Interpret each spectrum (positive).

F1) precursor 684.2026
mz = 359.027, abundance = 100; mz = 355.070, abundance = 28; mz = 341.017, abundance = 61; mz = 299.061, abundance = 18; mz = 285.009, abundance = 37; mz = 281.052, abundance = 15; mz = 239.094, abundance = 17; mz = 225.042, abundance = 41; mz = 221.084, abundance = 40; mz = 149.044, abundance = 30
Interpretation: Low-mass fragments fit 149.044 C5H9O5+. No confident formula. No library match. tR 153 s.

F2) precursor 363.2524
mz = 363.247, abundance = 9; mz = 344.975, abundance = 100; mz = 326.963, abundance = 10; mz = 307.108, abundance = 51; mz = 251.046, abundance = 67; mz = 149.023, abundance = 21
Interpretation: Ion formula probably C22H35O4+. Some main peaks are unassigned, so the spectrum may be mixed. tR 157 s.

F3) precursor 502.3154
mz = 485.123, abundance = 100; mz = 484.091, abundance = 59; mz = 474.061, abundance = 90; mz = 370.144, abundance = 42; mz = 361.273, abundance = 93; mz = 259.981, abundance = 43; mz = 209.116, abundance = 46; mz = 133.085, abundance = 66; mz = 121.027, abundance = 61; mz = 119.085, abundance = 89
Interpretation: Ion formula probably C29H44NO6+. This scan alone may not settle the call. tR 160 s.

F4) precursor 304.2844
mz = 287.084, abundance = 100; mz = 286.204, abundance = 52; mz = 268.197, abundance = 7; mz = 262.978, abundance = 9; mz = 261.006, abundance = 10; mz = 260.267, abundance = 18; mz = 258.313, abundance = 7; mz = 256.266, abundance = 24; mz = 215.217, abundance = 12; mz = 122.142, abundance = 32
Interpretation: Ion formula C17H38NO3+; adduct and structure open. This scan alone may not settle the call. Some main peaks are unassigned, so the spectrum may be mixed. tR 168 s.

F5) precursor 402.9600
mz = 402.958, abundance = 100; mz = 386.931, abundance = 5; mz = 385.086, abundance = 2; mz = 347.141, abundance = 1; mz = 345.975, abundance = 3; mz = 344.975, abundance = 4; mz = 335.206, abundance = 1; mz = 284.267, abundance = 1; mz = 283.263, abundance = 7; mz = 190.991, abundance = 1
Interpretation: Reads as inorganic or metal-containing ion. This scan alone may not settle the call. Confidence 0.65. tR 171 s.

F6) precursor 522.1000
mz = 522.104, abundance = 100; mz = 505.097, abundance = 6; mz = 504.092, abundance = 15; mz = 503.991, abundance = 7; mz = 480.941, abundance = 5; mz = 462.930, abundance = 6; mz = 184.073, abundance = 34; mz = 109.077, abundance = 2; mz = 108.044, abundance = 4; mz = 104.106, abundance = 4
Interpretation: Low-mass fragments fit 109.077 C6H9N2+, 104.106 C5H14NO+. No confident formula. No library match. tR 173 s.

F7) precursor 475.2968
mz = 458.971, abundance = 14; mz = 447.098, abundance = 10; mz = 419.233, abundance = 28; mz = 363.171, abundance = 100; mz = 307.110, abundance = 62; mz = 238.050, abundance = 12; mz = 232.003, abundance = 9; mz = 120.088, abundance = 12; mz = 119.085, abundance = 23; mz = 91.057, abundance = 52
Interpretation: Main product ions: 419.233 C24H36O4P+, 363.171 C20H28O4P+, 307.110 C16H20O4P+, 119.085 C9H11+. Ion formula probably C28H44O4P+. Confidence 0.65. tR 187 s.
Ranked candidates for C28H43O4P [M+H]+: CC(C)(C)CC(C)(C)c1ccc(OP(=O)(O)Oc2ccc(C(C)(C)CC(C)(C)C)cc2)cc1, p=0.12 | bis(2,4-ditert-butylphenyl) hydrogen phosphate, CC(C)(C)c1ccc(OP(=O)(O)Oc2ccc(C(C)(C)C)cc2C(C)(C)C)c(C(C)(C)C)c1, p=0.08 | something else, p=0.80

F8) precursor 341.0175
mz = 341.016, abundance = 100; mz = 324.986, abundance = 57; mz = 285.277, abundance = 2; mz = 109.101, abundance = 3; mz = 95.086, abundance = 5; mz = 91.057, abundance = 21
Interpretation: Low-mass fragments fit 95.086 C7H11+. Tentative formulas, best first: C14H14ClN2O2S2+ (score 0.15, explains 63%). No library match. tR 188 s.

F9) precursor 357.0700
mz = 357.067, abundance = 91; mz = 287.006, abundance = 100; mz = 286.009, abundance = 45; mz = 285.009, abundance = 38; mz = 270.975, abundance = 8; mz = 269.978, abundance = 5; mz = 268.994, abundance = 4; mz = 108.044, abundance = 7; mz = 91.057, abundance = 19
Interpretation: Reads as inorganic or metal-containing ion. This scan alone may not settle the call. Confidence 0.75. tR 199 s.

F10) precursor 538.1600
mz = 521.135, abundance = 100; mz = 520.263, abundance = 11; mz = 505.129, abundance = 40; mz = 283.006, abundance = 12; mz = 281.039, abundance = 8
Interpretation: Precursor loses NH3 to 521.135. Tentative formulas, best first: C25H29N3NaO7S+ (score 0.82, explains 74%). The first would be C25H29N3O7S as [M+Na]+. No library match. tR 216 s.

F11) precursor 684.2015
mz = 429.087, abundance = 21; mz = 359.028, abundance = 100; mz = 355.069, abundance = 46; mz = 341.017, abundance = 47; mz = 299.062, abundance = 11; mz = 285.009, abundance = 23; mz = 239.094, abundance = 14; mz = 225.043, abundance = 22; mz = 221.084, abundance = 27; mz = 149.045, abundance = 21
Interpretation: Reads as siloxane background ion. Confidence 0.95. tR 218 s.

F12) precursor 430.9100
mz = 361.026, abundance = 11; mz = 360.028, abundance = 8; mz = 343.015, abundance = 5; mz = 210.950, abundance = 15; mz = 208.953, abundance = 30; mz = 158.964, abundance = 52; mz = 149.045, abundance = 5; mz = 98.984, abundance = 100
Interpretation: Reads as metal adduct ion. Confidence 0.62. tR 222 s.

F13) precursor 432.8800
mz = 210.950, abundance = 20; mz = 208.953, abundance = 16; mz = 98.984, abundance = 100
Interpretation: Reads as inorganic or metal-containing ion. Confidence 0.80. tR 227 s.

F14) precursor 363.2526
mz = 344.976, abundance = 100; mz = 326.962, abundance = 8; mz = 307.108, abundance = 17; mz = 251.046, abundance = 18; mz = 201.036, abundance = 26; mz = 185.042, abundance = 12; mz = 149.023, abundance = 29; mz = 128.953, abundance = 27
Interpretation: Ion formula probably C22H35O4+. tR 231 s.

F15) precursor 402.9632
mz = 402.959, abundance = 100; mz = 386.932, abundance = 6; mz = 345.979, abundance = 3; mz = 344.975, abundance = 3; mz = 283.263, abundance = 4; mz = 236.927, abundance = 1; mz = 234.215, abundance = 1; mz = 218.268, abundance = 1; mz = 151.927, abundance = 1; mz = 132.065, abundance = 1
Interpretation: Reads as inorganic or metal-containing ion. This scan alone may not settle the call. Confidence 0.77. tR 239 s.

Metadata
Species: Homo sapiens
MS platform: LTQ Orbitrap Velos
Preparation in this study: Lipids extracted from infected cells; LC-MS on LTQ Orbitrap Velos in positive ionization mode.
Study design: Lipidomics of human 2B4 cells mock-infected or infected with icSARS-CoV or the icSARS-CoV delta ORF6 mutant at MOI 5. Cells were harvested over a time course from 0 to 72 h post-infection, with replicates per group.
Strain: 2B4
Dose: MOI 5
Treatment: mock infection
Time: 48 h post-infection
Material: cells
Method: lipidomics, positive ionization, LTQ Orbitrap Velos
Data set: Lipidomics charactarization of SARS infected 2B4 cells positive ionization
